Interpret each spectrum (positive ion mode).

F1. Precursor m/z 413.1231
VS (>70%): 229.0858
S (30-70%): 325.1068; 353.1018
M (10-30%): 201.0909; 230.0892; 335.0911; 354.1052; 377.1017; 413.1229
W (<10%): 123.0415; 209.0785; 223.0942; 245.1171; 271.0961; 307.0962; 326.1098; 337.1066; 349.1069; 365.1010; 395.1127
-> C22H21O8+; most likely C22H20O8 as [M+H]+. No structure assigned. RT 4.8 min.
Peaks: m/z 413.1229 C22H21O8+ precursor; m/z 395.1127 C22H19O7+ (loss of H2O); m/z 377.1017 C22H17O6+ (loss of 2 H2O); m/z 353.1018 C20H17O6+ (loss of C2H4O2); m/z 349.1069 C21H17O5+ (loss of CH2O2 + H2O); m/z 335.0911 C20H15O5+ (loss of C2H6O3); m/z 325.1068 C19H17O5+ (loss of C3H4O3); m/z 307.0962 C19H15O4+; m/z 271.0961 C16H15O4+; m/z 229.0858 C14H13O3+; m/z 201.0909 C13H13O2+

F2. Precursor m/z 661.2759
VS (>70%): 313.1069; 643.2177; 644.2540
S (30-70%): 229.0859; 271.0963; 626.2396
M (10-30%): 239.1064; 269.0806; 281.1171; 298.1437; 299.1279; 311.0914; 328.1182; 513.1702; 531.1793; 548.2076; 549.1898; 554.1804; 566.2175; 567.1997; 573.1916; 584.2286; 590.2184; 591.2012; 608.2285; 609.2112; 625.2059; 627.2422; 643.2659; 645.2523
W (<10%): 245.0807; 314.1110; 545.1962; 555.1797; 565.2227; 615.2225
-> Losses from the precursor: H2O to 643.2659, H2O + NH3 to 626.2396. RT 4.9 min.

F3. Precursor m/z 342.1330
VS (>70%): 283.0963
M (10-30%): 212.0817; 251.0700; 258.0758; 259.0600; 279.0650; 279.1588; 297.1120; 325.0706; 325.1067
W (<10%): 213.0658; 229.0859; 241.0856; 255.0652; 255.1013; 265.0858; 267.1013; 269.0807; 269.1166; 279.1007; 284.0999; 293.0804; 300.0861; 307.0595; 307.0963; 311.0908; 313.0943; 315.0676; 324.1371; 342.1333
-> Ion formula probably C19H20NO5+. RT 4.9 min.
Peaks: m/z 342.1333 C19H20NO5+ precursor; m/z 325.1067 C19H17O5+ (loss of NH3); m/z 311.0908 C18H15O5+ (loss of CH5N); m/z 300.0861 C16H14NO5+ (loss of C3H6); m/z 297.1120 C18H17O4+ (loss of CH3NO); m/z 283.0963 C17H15O4+ (loss of C2H5NO); m/z 279.1007 C18H15O3+ (loss of CH5NO2); m/z 279.0650 C17H11O4+ (loss of C2H9NO); m/z 269.1166 C17H17O3+ (loss of C2H3NO2); m/z 269.0807 C16H13O4+ (loss of C3H7NO); m/z 267.1013 C17H15O3+ (loss of C2H5NO2); m/z 265.0858 C17H13O3+ (loss of C2H7NO2); m/z 259.0600 C14H11O5+ (loss of C5H9N); m/z 258.0758 C14H12NO4+ (loss of C5H8O); m/z 255.1013 C16H15O3+ (loss of C3H5NO2); m/z 255.0652 C15H11O4+ (loss of C4H9NO); m/z 251.0700 C16H11O3+ (loss of C3H9NO2); m/z 241.0856 C15H13O3+; m/z 229.0859 C14H13O3+

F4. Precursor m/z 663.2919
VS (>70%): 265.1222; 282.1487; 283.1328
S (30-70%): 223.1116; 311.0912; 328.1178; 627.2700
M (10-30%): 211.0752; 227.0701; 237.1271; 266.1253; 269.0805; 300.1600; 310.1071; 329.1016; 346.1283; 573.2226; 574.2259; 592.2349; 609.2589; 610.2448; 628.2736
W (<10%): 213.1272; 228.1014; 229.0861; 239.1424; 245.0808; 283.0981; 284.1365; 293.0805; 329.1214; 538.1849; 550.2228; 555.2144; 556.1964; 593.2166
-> Losses from the precursor: 2 H2O to 627.2700, 3 H2O to 609.2589. RT 5.0 min.

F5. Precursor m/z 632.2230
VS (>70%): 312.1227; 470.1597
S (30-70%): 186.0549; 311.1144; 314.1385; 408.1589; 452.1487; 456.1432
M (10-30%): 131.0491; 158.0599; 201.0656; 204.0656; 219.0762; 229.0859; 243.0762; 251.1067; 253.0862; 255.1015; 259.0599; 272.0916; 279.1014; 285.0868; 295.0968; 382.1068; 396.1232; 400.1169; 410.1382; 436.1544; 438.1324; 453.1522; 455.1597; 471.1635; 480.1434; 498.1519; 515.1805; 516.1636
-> Ranked ion formulas (unconfirmed): C33H34N3O10+ (score 0.11, explains 100%). RT 5.0 min.

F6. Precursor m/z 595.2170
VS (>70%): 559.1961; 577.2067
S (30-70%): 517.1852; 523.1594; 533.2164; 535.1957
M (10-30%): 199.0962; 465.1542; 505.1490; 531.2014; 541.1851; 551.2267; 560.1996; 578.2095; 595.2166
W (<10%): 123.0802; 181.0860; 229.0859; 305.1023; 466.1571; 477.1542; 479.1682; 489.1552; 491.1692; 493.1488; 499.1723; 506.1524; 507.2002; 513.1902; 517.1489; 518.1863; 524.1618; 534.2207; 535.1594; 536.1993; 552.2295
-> Ion formula probably C32H35O11+. RT 4.8 min.
Peaks: m/z 595.2166 C32H35O11+ precursor; m/z 577.2067 C32H33O10+ (loss of H2O); m/z 559.1961 C32H31O9+ (loss of 2 H2O); m/z 551.2267 C31H35O9+ (loss of CO2); m/z 541.1851 C32H29O8+ (loss of 3 H2O); m/z 535.1957 C30H31O9+ (loss of C2H4O2); m/z 535.1594 C29H27O10+ (loss of C3H8O); m/z 533.2164 C31H33O8+ (loss of CH2O3); m/z 531.2014 C31H31O8+ (loss of CH2O2 + H2O); m/z 523.1594 C28H27O10+ (loss of C4H8O); m/z 517.1852 C30H29O8+ (loss of C2H6O3); m/z 517.1489 C29H25O9+ (loss of C3H10O2); m/z 513.1902 C31H29O7+ (loss of CH6O4); m/z 507.2002 C29H31O8+ (loss of C3H4O3); m/z 505.1490 C28H25O9+ (loss of C4H10O2); m/z 493.1488 C27H25O9+; m/z 491.1692 C28H27O8+; m/z 489.1552 C28H25O8+; m/z 465.1542 C26H25O8+; m/z 305.1023 C16H17O6+; m/z 229.0859 C14H13O3+; m/z 199.0962 C10H15O4+; m/z 181.0860 C10H13O3+

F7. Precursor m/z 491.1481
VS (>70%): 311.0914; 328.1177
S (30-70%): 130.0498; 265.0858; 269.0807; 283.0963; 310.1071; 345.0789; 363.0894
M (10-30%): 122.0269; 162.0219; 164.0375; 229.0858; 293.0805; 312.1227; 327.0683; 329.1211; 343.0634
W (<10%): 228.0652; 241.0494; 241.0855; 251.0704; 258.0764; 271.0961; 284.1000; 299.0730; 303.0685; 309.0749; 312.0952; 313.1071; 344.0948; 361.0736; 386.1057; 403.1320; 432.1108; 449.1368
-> Ion formula probably C23H27N2O8S+. RT 4.8 min.
Peaks: m/z 449.1368 C21H25N2O7S+ (loss of C2H2O); m/z 432.1108 C21H22NO7S+ (loss of C2H5NO); m/z 403.1320 C20H23N2O5S+ (loss of C3H4O3); m/z 386.1057 C20H20NO5S+; m/z 363.0894 C18H19O6S+; m/z 361.0736 C18H17O6S+; m/z 345.0789 C18H17O5S+; m/z 344.0948 C18H18NO4S+; m/z 343.0634 C18H15O5S+; m/z 328.1177 C18H18NO5+; m/z 327.0683 C18H15O4S+; m/z 312.1227 C18H18NO4+; m/z 310.1071 C18H16NO4+; m/z 303.0685 C16H15O4S+; m/z 299.0730 C17H15O3S+; m/z 258.0764 C14H12NO4+; m/z 228.0652 C13H10NO3+; m/z 164.0375 C5H10NO3S+; m/z 162.0219 C5H8NO3S+; m/z 130.0498 C5H8NO3+; m/z 122.0269 C3H8NO2S+

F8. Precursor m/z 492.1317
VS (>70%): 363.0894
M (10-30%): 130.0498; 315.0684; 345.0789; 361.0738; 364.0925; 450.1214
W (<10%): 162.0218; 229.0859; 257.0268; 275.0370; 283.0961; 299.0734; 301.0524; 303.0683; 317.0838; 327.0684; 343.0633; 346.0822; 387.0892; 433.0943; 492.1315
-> Ion formula probably C23H26NO9S+. This ion alone may not settle the call. RT 4.8 min.
Peaks: m/z 492.1315 C23H26NO9S+ precursor; m/z 450.1214 C21H24NO8S+ (loss of C2H2O); m/z 363.0894 C18H19O6S+; m/z 361.0738 C18H17O6S+; m/z 345.0789 C18H17O5S+; m/z 343.0633 C18H15O5S+; m/z 327.0684 C18H15O4S+; m/z 315.0684 C17H15O4S+; m/z 299.0734 C17H15O3S+; m/z 283.0961 C17H15O4+; m/z 275.0370 C14H11O4S+; m/z 229.0859 C14H13O3+; m/z 162.0218 C5H8NO3S+; m/z 130.0498 C5H8NO3+

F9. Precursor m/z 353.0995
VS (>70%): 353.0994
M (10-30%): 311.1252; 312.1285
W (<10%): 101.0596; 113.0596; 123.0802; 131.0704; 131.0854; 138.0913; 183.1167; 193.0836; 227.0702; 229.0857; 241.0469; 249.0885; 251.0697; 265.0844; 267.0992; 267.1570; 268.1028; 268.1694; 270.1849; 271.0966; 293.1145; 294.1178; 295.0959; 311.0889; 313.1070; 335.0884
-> Ion formula probably C18H18NaO6+. RT 5.0 min.

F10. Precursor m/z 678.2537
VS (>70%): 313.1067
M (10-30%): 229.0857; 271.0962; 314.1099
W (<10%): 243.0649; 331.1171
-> Ion formula probably C36H40NO12+. RT 4.7 min.
Possible structures for C36H36O12 [M+NH4]+ (probability): Tricholomenyn E, C=C(C#CC1=CC(OC(C)=O)C(O)C(OC(=O)C(C)=CCCC(=C)C#Cc2cc(OC(C)=O)cc(O)c2O)C1=O)CCC=C(C)C(=O)O: 8%; Tricholomenyn C, C=C(C#CC1=CC(OC(C)=O)C(O)C(OC(=O)C(C)=CCCC(=C)C#CC2=CC(OC(C)=O)C3OC3C2=O)C1=O)CCC=C(C)C(=O)O: 4%; other: 88%
Peaks: m/z 313.1067 C18H17O5+; m/z 271.0962 C16H15O4+; m/z 229.0857 C14H13O3+

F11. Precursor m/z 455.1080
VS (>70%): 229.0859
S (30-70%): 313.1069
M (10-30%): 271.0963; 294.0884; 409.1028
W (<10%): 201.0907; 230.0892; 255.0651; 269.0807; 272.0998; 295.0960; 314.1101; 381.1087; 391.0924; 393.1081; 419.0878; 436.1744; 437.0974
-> Ranked ion formulas (unconfirmed): C22H19N2O9+ (score 0.89, explains 93%). If right, neutral C22H18N2O9, [M+H]+. Under C22H19N2O9+: fragments: 437.0974 C22H17N2O8+, 419.0878 C22H15N2O7+, 409.1028 C21H17N2O7+, 391.0924 C21H15N2O6+, 381.1087 C20H17N2O6+, 313.1069 C18H17O5+, 295.0960 C18H15O4+, 271.0963 C16H15O4+, 269.0807 C16H13O4+, 229.0859 C14H13O3+, 201.0907 C13H13O2+. Losses from the precursor: CH2O2 to 409.1028. RT 4.9 min.

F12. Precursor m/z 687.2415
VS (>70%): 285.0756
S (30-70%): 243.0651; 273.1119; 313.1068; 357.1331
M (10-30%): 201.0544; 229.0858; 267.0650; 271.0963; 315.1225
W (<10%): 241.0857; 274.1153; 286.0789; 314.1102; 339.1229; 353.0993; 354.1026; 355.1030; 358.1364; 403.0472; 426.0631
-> Ion formula probably C36H40NaO12+. This scan alone may not settle the call. RT 4.7 min.
Peaks: m/z 357.1331 C20H21O6+; m/z 355.1030 C16H19O9+; m/z 315.1225 C18H19O5+; m/z 313.1068 C18H17O5+; m/z 285.0756 C16H13O5+; m/z 273.1119 C16H17O4+; m/z 271.0963 C16H15O4+; m/z 267.0650 C16H11O4+; m/z 243.0651 C14H11O4+; m/z 241.0857 C15H13O3+; m/z 229.0858 C14H13O3+; m/z 201.0544 C12H9O3+

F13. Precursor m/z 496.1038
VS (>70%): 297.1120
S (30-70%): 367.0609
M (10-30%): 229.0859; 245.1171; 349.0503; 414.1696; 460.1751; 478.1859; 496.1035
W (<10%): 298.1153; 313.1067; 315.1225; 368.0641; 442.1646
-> C23H23NNaO8S+; most likely C23H23NO8S as [M+Na]+. No structure assigned. This ion alone may not settle the call. RT 4.9 min.
Peaks: m/z 496.1035 C23H23NNaO8S+ precursor; m/z 367.0609 C18H16NaO5S+; m/z 349.0503 C18H14NaO4S+; m/z 315.1225 C18H19O5+; m/z 313.1067 C18H17O5+; m/z 297.1120 C18H17O4+

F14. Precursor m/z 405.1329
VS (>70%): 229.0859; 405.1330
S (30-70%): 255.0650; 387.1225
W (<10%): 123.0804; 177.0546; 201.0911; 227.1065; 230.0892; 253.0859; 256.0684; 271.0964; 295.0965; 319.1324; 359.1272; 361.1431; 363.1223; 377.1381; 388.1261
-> C24H21O6+; most likely C24H20O6 as [M+H]+. No structure assigned. RT 4.9 min.
Peaks: m/z 405.1330 C24H21O6+ precursor; m/z 387.1225 C24H19O5+ (loss of H2O); m/z 377.1381 C23H21O5+ (loss of CO); m/z 363.1223 C22H19O5+ (loss of C2H2O); m/z 361.1431 C23H21O4+ (loss of CO2); m/z 359.1272 C23H19O4+ (loss of CH2O2); m/z 319.1324 C21H19O3+ (loss of C3H2O3); m/z 295.0965 C18H15O4+; m/z 271.0964 C16H15O4+; m/z 255.0650 C15H11O4+; m/z 253.0859 C16H13O3+; m/z 229.0859 C14H13O3+; m/z 201.0911 C13H13O2+; m/z 177.0546 C10H9O3+; m/z 123.0804 C8H11O+

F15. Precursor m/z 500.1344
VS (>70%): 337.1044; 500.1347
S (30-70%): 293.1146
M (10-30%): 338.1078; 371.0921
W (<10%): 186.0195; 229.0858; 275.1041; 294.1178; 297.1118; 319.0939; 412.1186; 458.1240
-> Ion formula probably C23H27NNaO8S+. This ion alone may not settle the call. RT 4.8 min.
Peaks: m/z 500.1347 C23H27NNaO8S+ precursor; m/z 412.1186 C20H23NNaO5S+ (loss of C3H4O3); m/z 371.0921 C18H20NaO5S+; m/z 337.1044 C18H18NaO5+; m/z 319.0939 C18H16NaO4+; m/z 293.1146 C17H18NaO3+; m/z 275.1041 C17H16NaO2+

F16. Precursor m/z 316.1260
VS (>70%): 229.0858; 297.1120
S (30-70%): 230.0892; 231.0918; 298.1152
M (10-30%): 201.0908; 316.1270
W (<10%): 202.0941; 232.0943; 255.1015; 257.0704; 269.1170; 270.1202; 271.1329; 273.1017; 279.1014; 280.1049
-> Likely calcium adduct ion: CaC13H26NO3S+. RT 4.8 min.

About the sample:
Species: Streptomyces sp.
Acquired on: Q Exactive
Time: 14 days
Medium: ISP-2 agar
Method: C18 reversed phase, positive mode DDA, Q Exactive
Extract: methanol
Material: culture extract
Data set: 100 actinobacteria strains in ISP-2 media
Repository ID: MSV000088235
